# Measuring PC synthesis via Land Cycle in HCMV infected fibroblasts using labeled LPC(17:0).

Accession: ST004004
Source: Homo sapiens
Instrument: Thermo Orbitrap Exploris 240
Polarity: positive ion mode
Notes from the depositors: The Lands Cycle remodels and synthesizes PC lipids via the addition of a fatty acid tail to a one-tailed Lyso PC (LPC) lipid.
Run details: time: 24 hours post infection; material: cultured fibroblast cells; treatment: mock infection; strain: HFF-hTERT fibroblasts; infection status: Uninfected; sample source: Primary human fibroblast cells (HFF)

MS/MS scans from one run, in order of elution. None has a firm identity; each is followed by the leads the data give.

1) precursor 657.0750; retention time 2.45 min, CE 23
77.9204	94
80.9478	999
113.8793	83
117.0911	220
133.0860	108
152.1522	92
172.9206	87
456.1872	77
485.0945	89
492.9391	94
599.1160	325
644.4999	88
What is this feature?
Likely inorganic or metal-containing ion. This scan alone may not settle the call.

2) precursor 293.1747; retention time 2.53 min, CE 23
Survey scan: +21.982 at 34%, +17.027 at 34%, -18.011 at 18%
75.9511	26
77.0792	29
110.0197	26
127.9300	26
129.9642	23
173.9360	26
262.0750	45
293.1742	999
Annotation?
Ion formula probably C17H25O4+. Another ion of the same compound would help confirm this.

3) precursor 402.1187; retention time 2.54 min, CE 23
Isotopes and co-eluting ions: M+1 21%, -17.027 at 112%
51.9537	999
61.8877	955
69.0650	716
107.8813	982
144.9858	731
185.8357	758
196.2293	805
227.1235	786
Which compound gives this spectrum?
Ion formula probably C20H20NO8+. Another ion of the same compound would help confirm this. Some main peaks are unassigned, so the spectrum may be mixed.
